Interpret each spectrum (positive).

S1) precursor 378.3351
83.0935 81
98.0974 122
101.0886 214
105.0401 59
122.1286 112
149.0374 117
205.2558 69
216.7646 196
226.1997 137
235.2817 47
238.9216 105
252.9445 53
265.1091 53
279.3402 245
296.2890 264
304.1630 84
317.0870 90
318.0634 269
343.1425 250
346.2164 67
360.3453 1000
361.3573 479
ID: Composition C22H45NNaO2+; not identified further. Another ion of the same compound would help confirm this. Much of the strong signal is not assigned to this ion. Retention time: 10.3 min.

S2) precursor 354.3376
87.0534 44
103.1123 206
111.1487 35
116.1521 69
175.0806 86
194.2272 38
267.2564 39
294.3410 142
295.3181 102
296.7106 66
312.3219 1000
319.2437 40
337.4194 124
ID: Ion formula probably C22H44NO2+. This scan alone may not settle the call. Much of the strong signal is not assigned to this ion. Retention time: 10.2 min.

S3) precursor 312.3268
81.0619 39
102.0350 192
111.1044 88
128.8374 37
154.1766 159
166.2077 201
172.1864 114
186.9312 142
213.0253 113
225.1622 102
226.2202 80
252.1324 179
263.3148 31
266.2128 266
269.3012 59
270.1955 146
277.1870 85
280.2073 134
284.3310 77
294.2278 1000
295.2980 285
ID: Ion formula probably C20H42NO+. Much of the strong signal is not assigned to this ion. Retention time: 10.2 min.

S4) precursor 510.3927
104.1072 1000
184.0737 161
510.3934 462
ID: Probably LPC O-18:0, C26H56NO6P, as [M+H]+. Estimated probability 0.75. Retention time: 10.2 min.
Peak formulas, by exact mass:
  m/z 104.1072 C5H14NO+
  m/z 184.0737 C5H15NO4P+
  m/z 510.3934 C26H57NO6P+ precursor

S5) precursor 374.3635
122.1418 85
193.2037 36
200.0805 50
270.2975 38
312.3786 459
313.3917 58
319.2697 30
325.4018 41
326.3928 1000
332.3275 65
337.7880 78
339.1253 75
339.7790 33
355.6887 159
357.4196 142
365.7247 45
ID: Ion formula probably C22H48NO3+. This scan alone may not settle the call. Much of the strong signal is not assigned to this ion. Retention time: 10.2 min.

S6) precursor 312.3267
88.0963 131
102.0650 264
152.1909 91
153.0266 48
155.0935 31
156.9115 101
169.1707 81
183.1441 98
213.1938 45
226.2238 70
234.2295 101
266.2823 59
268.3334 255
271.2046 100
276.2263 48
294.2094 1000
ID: Ion formula probably C20H42NO+. This scan alone may not settle the call. Much of the strong signal is not assigned to this ion. Retention time: 10.3 min.

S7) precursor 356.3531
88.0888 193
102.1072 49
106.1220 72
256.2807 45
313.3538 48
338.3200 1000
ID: Ion formula probably C22H46NO2+. Retention time: 10.4 min.

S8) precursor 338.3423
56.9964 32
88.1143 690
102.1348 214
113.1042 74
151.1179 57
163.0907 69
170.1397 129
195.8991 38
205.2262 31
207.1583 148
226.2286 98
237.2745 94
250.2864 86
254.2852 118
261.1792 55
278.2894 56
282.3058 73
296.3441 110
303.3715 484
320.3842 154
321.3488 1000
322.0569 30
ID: Ion formula probably C22H44NO+. This scan alone may not settle the call. Much of the strong signal is not assigned to this ion. Retention time: 10.2 min.

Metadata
Source: Homo sapiens
Acquired on: LTQ Orbitrap Velos
This injection: strain: HEK293T; material: cells; time: 48 h; treatment: viral protein orf8 plasmid
Dataset: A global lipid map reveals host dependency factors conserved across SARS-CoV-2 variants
